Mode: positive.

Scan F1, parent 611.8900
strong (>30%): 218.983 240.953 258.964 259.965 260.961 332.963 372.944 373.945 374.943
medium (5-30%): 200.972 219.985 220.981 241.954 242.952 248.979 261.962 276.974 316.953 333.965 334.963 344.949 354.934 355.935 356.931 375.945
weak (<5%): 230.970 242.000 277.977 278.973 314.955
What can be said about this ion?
Reads as inorganic or metal-containing ion. It comes off at 2.7 min.

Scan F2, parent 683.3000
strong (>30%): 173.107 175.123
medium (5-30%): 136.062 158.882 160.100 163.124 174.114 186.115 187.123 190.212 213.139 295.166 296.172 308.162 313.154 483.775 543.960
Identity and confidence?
By mass alone: 173.107 C11H13N2+, 163.124 C10H15N2+. It comes off at 8.4 min.

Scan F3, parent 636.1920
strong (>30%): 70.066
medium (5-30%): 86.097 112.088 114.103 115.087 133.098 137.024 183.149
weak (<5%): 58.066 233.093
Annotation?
By mass alone: 133.098 C5H13N2O2+, 115.087 C5H11N2O+, 114.103 C5H12N3+, 112.088 C5H10N3+, 86.097 C5H12N+, 70.066 C4H8N+. It comes off at 9.4 min.

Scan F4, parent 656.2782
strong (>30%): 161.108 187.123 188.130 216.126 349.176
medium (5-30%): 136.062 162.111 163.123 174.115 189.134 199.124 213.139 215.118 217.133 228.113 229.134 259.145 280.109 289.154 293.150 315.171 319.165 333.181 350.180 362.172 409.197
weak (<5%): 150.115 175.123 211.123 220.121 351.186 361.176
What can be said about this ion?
By mass alone: 163.123 C10H15N2+, 161.108 C10H13N2+, 136.062 C5H6N5+. It comes off at 9.2 min.

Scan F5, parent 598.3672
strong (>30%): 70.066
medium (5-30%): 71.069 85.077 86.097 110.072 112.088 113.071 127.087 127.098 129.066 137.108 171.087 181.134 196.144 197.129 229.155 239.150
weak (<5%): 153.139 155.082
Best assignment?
The ion is C26H48N9O7+. A better scan would help confirm this. It comes off at 9.2 min.
Fragment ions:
70.066 = C4H8N+
85.077 = C4H9N2+
86.097 = C5H12N+
110.072 = C5H8N3+
112.088 = C5H10N3+
113.071 = C5H9N2O+
127.087 = C6H11N2O+
127.098 = C5H11N4+
129.066 = C5H9N2O2+
137.108 = C8H13N2+
153.139 = C9H17N2+
155.082 = C7H11N2O2+
171.087 = C6H11N4O2+
181.134 = C10H17N2O+
196.144 = C10H18N3O+
197.129 = C10H17N2O2+
229.155 = C11H21N2O3+

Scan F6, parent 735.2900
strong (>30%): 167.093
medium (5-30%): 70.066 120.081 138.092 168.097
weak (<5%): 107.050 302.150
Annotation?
By mass alone: 138.092 C8H12NO+, 120.081 C8H10N+, 70.066 C4H8N+. It comes off at 8.8 min.

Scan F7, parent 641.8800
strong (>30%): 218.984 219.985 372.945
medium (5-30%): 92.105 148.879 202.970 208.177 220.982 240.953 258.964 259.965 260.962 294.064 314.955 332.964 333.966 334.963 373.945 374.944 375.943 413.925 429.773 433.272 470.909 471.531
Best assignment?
Reads as inorganic or metal-containing ion. It comes off at 2.6 min.

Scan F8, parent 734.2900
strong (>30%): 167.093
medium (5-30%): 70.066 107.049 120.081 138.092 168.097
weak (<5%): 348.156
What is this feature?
By mass alone: 120.081 C8H10N+, 107.049 C7H7O+, 70.066 C4H8N+. It comes off at 8.8 min.

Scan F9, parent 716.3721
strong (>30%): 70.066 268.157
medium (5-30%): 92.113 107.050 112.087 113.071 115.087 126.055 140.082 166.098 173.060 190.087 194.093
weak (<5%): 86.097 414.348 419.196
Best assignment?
By mass alone: 166.098 C8H12N3O+, 140.082 C6H10N3O+, 126.055 C6H8NO2+, 115.087 C5H11N2O+, 113.071 C5H9N2O+, 112.087 C5H10N3+, 107.050 C7H7O+, 70.066 C4H8N+. It comes off at 9.5 min.

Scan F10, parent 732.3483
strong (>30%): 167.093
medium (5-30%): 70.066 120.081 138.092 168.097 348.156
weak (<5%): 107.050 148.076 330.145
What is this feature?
By mass alone: 138.092 C8H12NO+, 120.081 C8H10N+, 70.066 C4H8N+. It comes off at 8.7 min.

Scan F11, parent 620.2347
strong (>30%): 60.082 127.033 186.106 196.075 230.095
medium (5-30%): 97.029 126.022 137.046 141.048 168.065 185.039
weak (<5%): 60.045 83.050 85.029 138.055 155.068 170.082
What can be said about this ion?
By mass alone: 97.029 C5H5O2+, 60.082 C3H10N+. It comes off at 3.2 min.

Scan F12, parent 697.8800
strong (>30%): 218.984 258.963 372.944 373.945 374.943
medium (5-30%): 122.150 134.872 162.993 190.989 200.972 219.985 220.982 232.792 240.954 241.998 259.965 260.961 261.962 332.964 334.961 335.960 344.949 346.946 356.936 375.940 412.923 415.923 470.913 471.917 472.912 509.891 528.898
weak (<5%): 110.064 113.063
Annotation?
Reads as inorganic or metal-containing ion. It comes off at 2.7 min.

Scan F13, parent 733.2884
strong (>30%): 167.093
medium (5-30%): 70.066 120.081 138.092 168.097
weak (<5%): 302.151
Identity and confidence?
By mass alone: 120.081 C8H10N+, 70.066 C4H8N+. It comes off at 8.7 min.

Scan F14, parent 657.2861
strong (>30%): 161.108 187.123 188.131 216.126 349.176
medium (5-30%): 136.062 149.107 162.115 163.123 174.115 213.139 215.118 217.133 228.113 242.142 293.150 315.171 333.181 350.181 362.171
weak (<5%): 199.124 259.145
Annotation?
Precursor loses C12H20O10 to 333.181. By mass alone: 161.108 C10H13N2+. It comes off at 9.2 min.

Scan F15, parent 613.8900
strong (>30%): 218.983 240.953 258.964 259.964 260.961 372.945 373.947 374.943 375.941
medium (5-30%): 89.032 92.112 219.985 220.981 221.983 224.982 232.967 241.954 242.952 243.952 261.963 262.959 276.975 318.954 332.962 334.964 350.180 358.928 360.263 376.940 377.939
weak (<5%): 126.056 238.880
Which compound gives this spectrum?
Reads as inorganic or metal-containing ion. It comes off at 2.6 min.

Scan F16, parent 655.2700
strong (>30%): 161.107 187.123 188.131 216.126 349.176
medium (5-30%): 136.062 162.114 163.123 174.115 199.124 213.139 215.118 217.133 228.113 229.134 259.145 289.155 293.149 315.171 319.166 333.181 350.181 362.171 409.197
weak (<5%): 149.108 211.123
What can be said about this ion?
By mass alone: 163.123 C10H15N2+, 161.107 C10H13N2+. It comes off at 9.3 min.

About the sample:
Source: Theonella swinhoei
Mass spectrometer: Q Exactive
Preparation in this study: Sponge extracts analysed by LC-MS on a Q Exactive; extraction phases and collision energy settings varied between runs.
Project: Theonella swinhoei (white chemotype)
